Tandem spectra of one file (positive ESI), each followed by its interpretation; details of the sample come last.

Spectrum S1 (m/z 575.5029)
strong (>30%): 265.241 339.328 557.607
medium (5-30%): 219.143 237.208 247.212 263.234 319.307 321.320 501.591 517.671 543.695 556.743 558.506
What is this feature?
Tentative composition C37H67O4+. Elutes at 53.9 min.

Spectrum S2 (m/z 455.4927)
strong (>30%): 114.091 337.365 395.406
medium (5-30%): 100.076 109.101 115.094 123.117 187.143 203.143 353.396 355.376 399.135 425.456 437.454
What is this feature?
Fragments with one fitting formula: 123.117 C9H15+, 109.101 C8H13+. Elutes at 53.9 min.

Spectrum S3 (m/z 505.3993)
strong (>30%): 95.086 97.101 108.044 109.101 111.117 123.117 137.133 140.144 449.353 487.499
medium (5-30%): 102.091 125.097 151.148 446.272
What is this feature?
Tentative composition C30H53N2O4+. This scan alone may not settle the call. Elutes at 54.3 min.
Annotated peaks: 95.086: C7H11+; 97.101: C7H13+; 102.091: C5H12NO+; 108.044: C6H6NO+; 109.101: C8H13+; 111.117: C8H15+; 123.117: C9H15+; 125.097: C8H13O+; 137.133: C10H17+; 140.144: C9H18N+; 151.148: C11H19+

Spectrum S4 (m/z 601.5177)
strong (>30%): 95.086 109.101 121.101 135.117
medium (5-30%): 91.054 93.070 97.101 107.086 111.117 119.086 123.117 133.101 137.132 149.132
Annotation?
Ion C39H69O4+, likely [M+H-H2O]+ of C39H70O5; structure open. Elutes at 54.5 min.
Annotated peaks: 91.054: C7H7+; 93.070: C7H9+; 95.086: C7H11+; 97.101: C7H13+; 107.086: C8H11+; 109.101: C8H13+; 111.117: C8H15+; 119.086: C9H11+; 121.101: C9H13+; 123.117: C9H15+; 133.101: C10H13+; 135.117: C10H15+; 137.132: C10H17+; 149.132: C11H17+

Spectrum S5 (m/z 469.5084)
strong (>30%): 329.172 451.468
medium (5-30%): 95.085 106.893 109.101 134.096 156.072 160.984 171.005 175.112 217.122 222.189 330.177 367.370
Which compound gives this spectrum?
Fragments with one fitting formula: 109.101 C8H13+, 95.085 C7H11+. Elutes at 54.7 min.

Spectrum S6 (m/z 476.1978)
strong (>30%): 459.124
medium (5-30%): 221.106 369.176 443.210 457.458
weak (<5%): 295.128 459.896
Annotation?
Likely siloxane background ion. This scan alone may not settle the call. Elutes at 55.2 min.

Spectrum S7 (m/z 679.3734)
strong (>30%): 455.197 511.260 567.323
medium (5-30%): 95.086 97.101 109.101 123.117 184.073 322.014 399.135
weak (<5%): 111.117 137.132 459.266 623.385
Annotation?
Fragments with one fitting formula: 123.117 C9H15+, 109.101 C8H13+, 97.101 C7H13+, 95.086 C7H11+. Elutes at 55.4 min.

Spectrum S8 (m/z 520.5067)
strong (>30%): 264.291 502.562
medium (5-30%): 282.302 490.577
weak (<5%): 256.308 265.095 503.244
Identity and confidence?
The ion is C34H66NO2+. This scan alone may not settle the call. Much of the strong signal is not assigned to this ion. Elutes at 55.6 min.

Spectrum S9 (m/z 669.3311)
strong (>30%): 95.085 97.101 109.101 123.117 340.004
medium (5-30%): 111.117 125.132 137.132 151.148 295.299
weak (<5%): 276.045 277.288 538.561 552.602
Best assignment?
Fragments with one fitting formula: 125.132 C9H17+, 123.117 C9H15+, 111.117 C8H15+, 109.101 C8H13+, 97.101 C7H13+, 95.085 C7H11+. Elutes at 56.1 min.

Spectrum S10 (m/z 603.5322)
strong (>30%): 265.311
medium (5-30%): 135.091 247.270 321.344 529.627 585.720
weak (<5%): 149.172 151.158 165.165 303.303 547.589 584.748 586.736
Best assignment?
The ion is C39H71O4+. This scan alone may not settle the call. Elutes at 56.4 min.

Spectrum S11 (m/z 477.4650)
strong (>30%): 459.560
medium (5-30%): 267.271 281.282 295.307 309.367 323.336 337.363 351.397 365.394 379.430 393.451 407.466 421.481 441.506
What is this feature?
The ion is C32H61O2+. This scan alone may not settle the call. Much of the strong signal is not assigned to this ion. Elutes at 56.7 min.

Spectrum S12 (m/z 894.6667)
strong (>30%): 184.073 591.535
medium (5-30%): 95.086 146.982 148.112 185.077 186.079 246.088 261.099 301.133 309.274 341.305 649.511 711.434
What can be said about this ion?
Fragments with one fitting formula: 148.112 C10H14N+, 95.086 C7H11+. Elutes at 56.8 min.

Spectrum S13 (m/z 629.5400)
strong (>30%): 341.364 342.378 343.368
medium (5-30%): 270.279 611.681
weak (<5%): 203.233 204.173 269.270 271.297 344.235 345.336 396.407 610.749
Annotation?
Tentative composition C41H71O4+. The selected precursor is its M+2 isotope peak. Elutes at 56.9 min.

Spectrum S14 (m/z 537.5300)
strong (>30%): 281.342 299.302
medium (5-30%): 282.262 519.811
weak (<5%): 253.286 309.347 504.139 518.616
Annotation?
Tentative composition C34H69N2O2+. This scan alone may not settle the call. Much of the strong signal is not assigned to this ion. Elutes at 57.2 min.

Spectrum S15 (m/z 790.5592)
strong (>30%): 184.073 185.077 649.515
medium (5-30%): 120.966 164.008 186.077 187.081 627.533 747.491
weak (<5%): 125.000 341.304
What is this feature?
Tentative composition C42H81NO10P+. This scan alone may not settle the call. Elutes at 57.2 min.
Annotated peaks: 184.073: C5H15NO4P+; 341.304: C21H41O3+; 627.533: C41H71O4+; 649.515: C36H74O7P+

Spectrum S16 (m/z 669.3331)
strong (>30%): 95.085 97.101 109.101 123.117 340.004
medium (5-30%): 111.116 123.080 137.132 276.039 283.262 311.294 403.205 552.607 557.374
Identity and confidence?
Fragments with one fitting formula: 137.132 C10H17+, 123.117 C9H15+, 111.116 C8H15+, 109.101 C8H13+, 97.101 C7H13+, 95.085 C7H11+. Elutes at 57.2 min.

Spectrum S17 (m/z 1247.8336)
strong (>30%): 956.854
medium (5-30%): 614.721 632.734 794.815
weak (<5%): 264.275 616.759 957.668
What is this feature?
Ion C65H119N2O20+, likely [M+H-H2O]+ of C65H120N2O21; structure open. Likely class: Sphingolipids. This scan alone may not settle the call. Elutes at 57.3 min.
Annotated peaks: 794.815: C55H104NO+; 956.854: C57H114NO9+
Structure candidates for C65H120N2O21 [M+H-H2O]+, most likely first: GM3 d18:1/24:0, CCCCCCCCCCCCCC=CC(O)C(COC1OC(CO)C(OC2OC(CO)C(O)C(OC3(C(=O)O)CC(O)C(NC(C)=O)C(C(O)C(O)CO)O3)C2O)C(O)C1O)NC(=O)CCCCCCCCCCCCCCCCCCCCCCC, p=0.43; not listed, p=0.57

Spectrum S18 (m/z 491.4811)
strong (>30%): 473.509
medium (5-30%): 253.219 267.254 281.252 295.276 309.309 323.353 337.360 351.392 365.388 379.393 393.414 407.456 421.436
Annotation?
Tentative composition C33H63O2+. This scan alone may not settle the call. Much of the strong signal is not assigned to this ion. Elutes at 57.4 min.

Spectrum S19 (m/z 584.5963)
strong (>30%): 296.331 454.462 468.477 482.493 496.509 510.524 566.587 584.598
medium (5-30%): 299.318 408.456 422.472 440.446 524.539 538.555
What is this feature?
Tentative composition C37H78NO3+. Elutes at 57.4 min.
Annotated peaks: 296.331: C20H42N+; 408.456: C28H58N+; 422.472: C29H60N+; 440.446: C28H58NO2+; 454.462: C29H60NO2+; 468.477: C30H62NO2+; 482.493: C31H64NO2+; 496.509: C32H66NO2+ (loss of C5H12O); 510.524: C33H68NO2+ (loss of C4H10O); 524.539: C34H70NO2+ (loss of C3H8O); 538.555: C35H72NO2+ (loss of C2H6O); 566.587: C37H76NO2+ (loss of H2O); 584.598: precursor

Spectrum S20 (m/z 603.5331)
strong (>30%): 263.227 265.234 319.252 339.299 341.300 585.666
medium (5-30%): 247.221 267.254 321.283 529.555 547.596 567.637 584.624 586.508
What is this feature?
Tentative composition C39H71O4+. This scan alone may not settle the call. Elutes at 57.5 min.

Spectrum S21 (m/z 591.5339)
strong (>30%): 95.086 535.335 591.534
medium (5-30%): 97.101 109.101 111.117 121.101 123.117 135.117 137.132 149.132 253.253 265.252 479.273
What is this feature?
Tentative composition C38H71O4+. Elutes at 57.5 min.
Annotated peaks: 95.086: C7H11+; 97.101: C7H13+; 109.101: C8H13+; 111.117: C8H15+; 121.101: C9H13+; 123.117: C9H15+; 135.117: C10H15+; 137.132: C10H17+; 149.132: C11H17+; 253.253: C17H33O+; 265.252: C18H33O+; 591.534: precursor

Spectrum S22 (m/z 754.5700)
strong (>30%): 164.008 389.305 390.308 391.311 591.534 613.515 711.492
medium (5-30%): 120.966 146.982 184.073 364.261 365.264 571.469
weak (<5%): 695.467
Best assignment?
Tentative composition C43H81NO7P+. This scan alone may not settle the call. Elutes at 57.5 min.

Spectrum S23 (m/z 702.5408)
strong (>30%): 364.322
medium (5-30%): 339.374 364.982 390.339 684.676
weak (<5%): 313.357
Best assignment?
The ion is C39H77NO7P+. This scan alone may not settle the call. Elutes at 57.6 min.
Annotated peaks: 364.322: C23H42NO2+; 390.339: C25H44NO2+

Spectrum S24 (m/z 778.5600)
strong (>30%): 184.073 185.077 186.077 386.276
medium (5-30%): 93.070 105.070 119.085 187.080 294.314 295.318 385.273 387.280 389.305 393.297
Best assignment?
Fragments with one fitting formula: 119.085 C9H11+, 93.070 C7H9+. Elutes at 57.6 min.

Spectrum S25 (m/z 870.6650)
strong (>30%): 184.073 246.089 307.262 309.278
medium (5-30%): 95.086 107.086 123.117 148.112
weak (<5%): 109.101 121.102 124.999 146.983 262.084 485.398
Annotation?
Fragments with one fitting formula: 123.117 C9H15+, 107.086 C8H11+, 95.086 C7H11+. Elutes at 57.6 min.

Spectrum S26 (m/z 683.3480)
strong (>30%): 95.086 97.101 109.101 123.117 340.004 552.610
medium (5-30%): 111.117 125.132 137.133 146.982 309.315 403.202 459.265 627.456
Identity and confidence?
Fragments with one fitting formula: 137.133 C10H17+, 125.132 C9H17+, 123.117 C9H15+, 111.117 C8H15+, 109.101 C8H13+, 97.101 C7H13+, 95.086 C7H11+. Elutes at 57.8 min.

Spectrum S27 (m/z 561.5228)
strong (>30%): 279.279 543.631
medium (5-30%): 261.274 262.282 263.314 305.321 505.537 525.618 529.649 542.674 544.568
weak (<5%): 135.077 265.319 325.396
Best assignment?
Tentative composition C37H69O3+. This scan alone may not settle the call. Much of the strong signal is not assigned to this ion. Elutes at 57.9 min.

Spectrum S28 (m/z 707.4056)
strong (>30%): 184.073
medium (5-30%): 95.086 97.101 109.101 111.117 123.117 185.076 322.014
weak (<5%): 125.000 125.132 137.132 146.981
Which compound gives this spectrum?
Fragments with one fitting formula: 123.117 C9H15+, 111.117 C8H15+, 109.101 C8H13+, 97.101 C7H13+, 95.086 C7H11+. Elutes at 58.1 min.

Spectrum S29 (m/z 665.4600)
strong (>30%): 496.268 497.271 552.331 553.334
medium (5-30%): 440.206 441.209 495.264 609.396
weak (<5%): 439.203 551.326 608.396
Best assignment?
Tentative composition C42H64O4P+. The selected precursor is its M+2 isotope peak. Elutes at 58.2 min.

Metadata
Source: Homo sapiens
Acquired on: LTQ Orbitrap Velos
Sample metadata: material: primary lung fibroblasts; method: lipidomics LC-MS/MS, HSST3 column, positive mode; treatment: mock infection (control); time: 24 h
Title: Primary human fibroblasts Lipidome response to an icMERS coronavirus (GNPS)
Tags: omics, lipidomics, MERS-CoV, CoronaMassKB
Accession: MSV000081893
